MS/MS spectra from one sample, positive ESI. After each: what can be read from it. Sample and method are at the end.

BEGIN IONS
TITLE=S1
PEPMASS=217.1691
119.061 4 C7H7N2+ (loss of C7H14)
131.060 9 C8H7N2+ (loss of C6H14)
132.069 75
133.073 7
145.077 31 C9H9N2+ (loss of C5H12)
146.082 5
147.090 2
159.091 3
161.110 2
217.171 100 C14H21N2+ precursor
END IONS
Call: Likely 2-heptyl-1H-benzimidazole, CCCCCCCc1nc2ccccc2[nH]1 (C14H20N2, [M+H]+). Class: Benzimidazoles. tR 4.2 min.
Possible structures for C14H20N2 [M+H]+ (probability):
0.71 2-heptyl-1H-benzimidazole, CCCCCCCc1nc2ccccc2[nH]1
0.29 none of these

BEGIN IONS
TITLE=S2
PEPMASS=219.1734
105.069 13 C8H9+
119.086 23 C9H11+
121.101 23 C9H13+ (loss of C6H10O)
131.085 8 C10H11+ (loss of C5H12O)
133.101 28 C10H13+ (loss of C5H10O)
143.088 8
145.102 12 C11H13+ (loss of C4H10O)
146.106 7
147.081 10 C10H11O+ (loss of C5H12)
147.117 12 C11H15+ (loss of C4H8O)
161.097 16 C11H13O+ (loss of C4H10)
161.133 12 C12H17+ (loss of C3H6O)
170.112 7
173.096 13
174.101 7
175.150 11 C13H19+ (loss of C2H4O)
187.112 11
188.119 9
189.130 8
203.144 100 C14H19O+ (loss of CH4)
204.146 13
219.176 87
END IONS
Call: Ion formula C15H23O+; adduct and structure open. This scan alone may not settle the call. tR 4.3 min.

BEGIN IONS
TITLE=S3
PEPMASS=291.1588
132.069 5
145.078 2
221.082 3 C13H9N4+ (loss of C5H10)
222.094 2
223.113 1
234.091 2
235.098 7 C14H11N4+ (loss of C4H8)
236.102 1
243.185 5
244.192 2
246.105 2 C16H12N3+ (loss of C2H7N)
247.100 17 C15H11N4+ (loss of C3H8)
248.108 52
249.111 12
250.113 2
263.131 1
271.182 10
272.182 2
274.133 7 C18H16N3+ (loss of NH3)
275.139 4
289.191 4
291.162 100 C18H19N4+ precursor
END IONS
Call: Ion formula C18H19N4+; adduct and structure open. This scan alone may not settle the call. tR 4.0 min.
Possible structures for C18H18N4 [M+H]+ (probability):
0.19 spiro[1,3-dihydroimidazo[4,5-b]phenazine-2,1'-cyclohexane], c1ccc2nc3cc4c(cc3nc2c1)NC1(CCCCC1)N4
0.81 none of these

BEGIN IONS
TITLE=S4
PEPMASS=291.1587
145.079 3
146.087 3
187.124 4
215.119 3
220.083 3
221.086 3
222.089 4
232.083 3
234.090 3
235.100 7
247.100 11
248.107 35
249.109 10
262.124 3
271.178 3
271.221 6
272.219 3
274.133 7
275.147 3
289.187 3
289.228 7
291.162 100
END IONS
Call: Reads as metal adduct ion. This scan alone may not settle the call. tR 4.3 min.

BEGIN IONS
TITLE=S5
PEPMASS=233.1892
105.068 4 C8H9+
119.085 2
131.087 3
133.065 7 C9H9O+
133.101 5 C10H13+
135.118 4 C10H15+ (loss of C6H10O)
145.100 2
147.117 5 C11H15+ (loss of C5H10O)
159.082 4
159.118 2
161.097 12 C11H13O+ (loss of C5H12)
174.102 3
175.111 5 C12H15O+ (loss of C4H10)
177.126 4 C12H17O+ (loss of C4H8)
187.113 5
189.128 3
201.128 11
202.135 5
203.144 8 C14H19O+ (loss of C2H6)
217.160 86 C15H21O+ (loss of CH4)
218.164 14
233.192 100
END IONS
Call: Likely formula C16H24O ([M+H]+, ion C16H25O+). tR 4.4 min.
Possible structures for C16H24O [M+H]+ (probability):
0.10 1-(3,5-ditert-butylphenyl)ethanone, CC(=O)c1cc(C(C)(C)C)cc(C(C)(C)C)c1
0.90 none of these

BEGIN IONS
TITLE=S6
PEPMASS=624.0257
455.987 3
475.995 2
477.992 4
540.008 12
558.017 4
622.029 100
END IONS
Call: Reads as inorganic or metal-containing ion. This scan alone may not settle the call. tR 4.4 min.

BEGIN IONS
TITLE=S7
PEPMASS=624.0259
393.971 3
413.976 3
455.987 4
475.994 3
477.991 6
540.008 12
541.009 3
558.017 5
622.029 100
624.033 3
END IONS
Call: Reads as inorganic or metal-containing ion. This scan alone may not settle the call. tR 4.2 min.

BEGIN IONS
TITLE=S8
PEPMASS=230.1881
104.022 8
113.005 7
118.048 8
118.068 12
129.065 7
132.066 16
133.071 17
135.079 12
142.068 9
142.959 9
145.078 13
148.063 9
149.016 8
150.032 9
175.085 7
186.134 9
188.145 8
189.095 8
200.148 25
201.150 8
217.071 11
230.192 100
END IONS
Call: Tentative composition C16H24N+. This scan alone may not settle the call. tR 4.1 min.

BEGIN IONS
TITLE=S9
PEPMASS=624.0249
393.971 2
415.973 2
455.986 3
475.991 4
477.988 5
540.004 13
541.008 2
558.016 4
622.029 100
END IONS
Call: Reads as inorganic or metal-containing ion. This scan alone may not settle the call. tR 4.4 min.

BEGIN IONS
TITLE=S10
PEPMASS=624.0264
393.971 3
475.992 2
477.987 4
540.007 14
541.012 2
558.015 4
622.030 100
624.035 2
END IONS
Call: Reads as inorganic or metal-containing ion. This scan alone may not settle the call. tR 4.6 min.

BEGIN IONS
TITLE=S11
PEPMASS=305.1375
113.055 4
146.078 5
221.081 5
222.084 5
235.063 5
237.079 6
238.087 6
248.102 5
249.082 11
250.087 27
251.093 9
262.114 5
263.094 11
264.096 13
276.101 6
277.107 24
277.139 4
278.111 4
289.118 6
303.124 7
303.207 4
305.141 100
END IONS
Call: Losses from the precursor: C2H4 to 277.107, C3H6 to 263.094, C5H8 to 237.079. tR 4.6 min.

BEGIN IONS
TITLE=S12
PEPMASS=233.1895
105.068 5 C8H9+
119.085 5 C9H11+
131.086 4 C10H11+
133.065 6 C9H9O+
133.102 7 C10H13+
147.118 3
155.087 2
159.079 3
159.119 5
161.097 10 C11H13O+ (loss of C5H12)
161.131 3
175.113 5 C12H15O+ (loss of C4H10)
177.130 3
187.112 5
188.108 5
189.126 4 C13H17O+ (loss of C3H8)
201.129 13
202.137 5
203.142 5 C14H19O+ (loss of C2H6)
217.161 85 C15H21O+ (loss of CH4)
218.163 13
233.192 100 C16H25O+ precursor
END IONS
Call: Likely formula C16H24O ([M+H]+, ion C16H25O+). tR 4.5 min.
Possible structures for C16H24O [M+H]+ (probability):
0.10 1-(3,5-ditert-butylphenyl)ethanone, CC(=O)c1cc(C(C)(C)C)cc(C(C)(C)C)c1
0.90 none of these

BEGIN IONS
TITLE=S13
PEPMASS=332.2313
97.064 11 C6H9O+
121.101 10 C9H13+
131.059 19 C8H7N2+
132.068 18
145.075 9 C9H9N2+
147.050 9
159.098 12
172.102 13
192.167 10
199.122 11 C13H15N2+
211.123 10
254.925 9
259.198 10
269.202 16 C18H25N2+ (loss of CH5NO2)
279.190 12
287.212 38 C18H27N2O+ (loss of CH3NO)
297.197 33 C19H25N2O+ (loss of H2O + NH3)
314.223 28 C19H28N3O+ (loss of H2O)
314.797 9
315.209 100 C19H27N2O2+ (loss of NH3)
316.210 28
332.231 45 C19H30N3O2+ precursor
END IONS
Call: Tentative composition C19H30N3O2+. tR 4.1 min.

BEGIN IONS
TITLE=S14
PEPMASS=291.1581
145.075 5 C9H9N2+
146.081 3
187.126 3
195.076 4
210.091 4
221.086 3
222.093 3
233.089 4
235.099 8 C14H11N4+ (loss of C4H8)
236.100 3
246.107 3
247.102 3
248.108 45
249.110 8
271.220 20
272.221 4
274.136 4 C18H16N3+ (loss of NH3)
275.136 3
289.148 5
289.186 4
289.227 21
291.162 100 C18H19N4+ precursor
END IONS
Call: Likely formula C18H18N4 ([M+H]+, ion C18H19N4+). This scan alone may not settle the call. tR 4.3 min.
Possible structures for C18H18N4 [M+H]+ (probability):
0.19 spiro[1,3-dihydroimidazo[4,5-b]phenazine-2,1'-cyclohexane], c1ccc2nc3cc4c(cc3nc2c1)NC1(CCCCC1)N4
0.81 none of these

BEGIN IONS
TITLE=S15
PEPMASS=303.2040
52.002 3
131.064 3
132.068 16
133.074 3
145.079 18
146.083 3
159.090 7 C10H11N2+
172.096 4
190.062 3
210.988 3
214.087 3
248.100 3
250.135 3
256.984 3
257.202 38 C17H25N2+ (loss of CH2O2)
268.090 3
283.175 3
285.198 100 C18H25N2O+ (loss of H2O)
286.201 14
286.244 3
287.198 5
303.207 31 C18H27N2O2+ precursor
END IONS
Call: Likely formula C18H26N2O2 ([M+H]+, ion C18H27N2O2+). This scan alone may not settle the call. tR 4.3 min.

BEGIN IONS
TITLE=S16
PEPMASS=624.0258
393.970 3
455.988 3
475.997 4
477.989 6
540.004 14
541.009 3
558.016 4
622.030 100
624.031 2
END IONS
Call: Reads as inorganic or metal-containing ion. This scan alone may not settle the call. tR 4.2 min.

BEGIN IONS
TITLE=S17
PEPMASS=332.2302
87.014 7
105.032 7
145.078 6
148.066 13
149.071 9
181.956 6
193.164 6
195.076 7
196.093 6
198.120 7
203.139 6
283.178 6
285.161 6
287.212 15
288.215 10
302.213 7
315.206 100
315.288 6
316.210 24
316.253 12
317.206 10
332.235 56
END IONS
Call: Formula candidates: C19H30N3O2+, score 0.79. The first would be C19H29N3O2 as [M+H]+. Assuming C19H30N3O2+: peaks explained: 315.206 C19H27N2O2+, 287.212 C18H27N2O+, 283.178 C18H23N2O+, 149.071 C8H9N2O+, 145.078 C9H9N2+. Losses from the precursor: NH3 to 315.206, CH3NO to 287.212. tR 4.0 min.

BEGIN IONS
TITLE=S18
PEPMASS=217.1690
119.060 3 C7H7N2+ (loss of C7H14)
131.061 8 C8H7N2+ (loss of C6H14)
132.069 57
133.074 4
145.077 20 C9H9N2+ (loss of C5H12)
146.080 7
147.089 1
159.091 3 C10H11N2+ (loss of C4H10)
217.171 100 C14H21N2+ precursor
END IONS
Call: Tentatively 2-heptyl-1H-benzimidazole, CCCCCCCc1nc2ccccc2[nH]1 (C14H20N2, [M+H]+). Class: Benzimidazoles. This scan alone may not settle the call. tR 4.3 min.
Possible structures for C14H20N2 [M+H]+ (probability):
0.65 2-heptyl-1H-benzimidazole, CCCCCCCc1nc2ccccc2[nH]1
0.35 none of these

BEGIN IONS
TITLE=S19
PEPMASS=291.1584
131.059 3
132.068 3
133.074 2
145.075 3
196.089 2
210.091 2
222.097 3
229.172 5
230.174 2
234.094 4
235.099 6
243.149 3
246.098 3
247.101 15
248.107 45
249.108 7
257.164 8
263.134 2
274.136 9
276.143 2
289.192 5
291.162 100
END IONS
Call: Reads as metal adduct ion. tR 4.2 min.

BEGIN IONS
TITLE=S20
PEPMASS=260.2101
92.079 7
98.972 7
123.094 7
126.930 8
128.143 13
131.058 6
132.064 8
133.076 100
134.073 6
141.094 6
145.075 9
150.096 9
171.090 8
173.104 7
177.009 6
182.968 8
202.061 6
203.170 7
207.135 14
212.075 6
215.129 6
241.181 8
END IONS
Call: By mass alone: 128.143 C8H18N+. tR 4.1 min.

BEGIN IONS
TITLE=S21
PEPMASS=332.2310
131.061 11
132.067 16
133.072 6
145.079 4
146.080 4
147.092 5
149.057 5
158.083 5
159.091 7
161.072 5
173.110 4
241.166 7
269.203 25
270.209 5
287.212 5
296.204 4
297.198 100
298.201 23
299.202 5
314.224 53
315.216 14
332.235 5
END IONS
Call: Formula candidates: C19H30N3O2+, score 0.81. The first would be C19H29N3O2 as [M+H]+. Assuming C19H30N3O2+: main product ions: 314.224 C19H28N3O+, 297.198 C19H25N2O+, 287.212 C18H27N2O+, 269.203 C18H25N2+, 161.072 C9H9N2O+, 159.091 C10H11N2+, 147.092 C9H11N2+, 131.061 C8H7N2+. Losses from the precursor: H2O to 314.224, H2O + NH3 to 297.198. tR 4.0 min.

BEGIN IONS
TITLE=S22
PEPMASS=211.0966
114.041 3
121.099 3
122.854 3
129.044 3 C8H5N2+ (loss of C4H6N2)
132.073 3
135.077 3
140.051 4 C10H6N+ (loss of C2H5N3)
157.075 6 C10H9N2+ (loss of C2H2N2)
167.063 12
168.062 6
170.073 9 C10H8N3+ (loss of C2H3N)
171.083 3
183.082 3
184.086 33 C11H10N3+ (loss of HCN)
184.981 3
193.062 5
194.073 17 C12H8N3+ (loss of NH3)
195.078 11
196.083 4
196.116 3
198.106 3
211.099 100 C12H11N4+ precursor
END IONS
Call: Tentatively 2,3-Phenazinediamine, Nc1cc2nc3ccccc3nc2cc1N or a related isomer (C12H10N4, [M+H]+). Class: Diazanaphthalenes. tR 4.0 min.
Possible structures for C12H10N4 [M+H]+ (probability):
0.45 2,3-Phenazinediamine, Nc1cc2nc3ccccc3nc2cc1N
0.05 phenazine-2,8-diamine, Nc1ccc2nc3ccc(N)cc3nc2c1
0.05 phenazine-2,7-diamine, Nc1ccc2nc3cc(N)ccc3nc2c1
0.03 phenazine-1,3-diamine, Nc1cc(N)c2nc3ccccc3nc2c1
0.42 none of these

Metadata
Acquired on: impact
Method: injection 20 uL
Material: sea surface water
Extract: carbon solid-phase filter
Data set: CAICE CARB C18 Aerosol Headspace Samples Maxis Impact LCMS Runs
Tags: CAICE
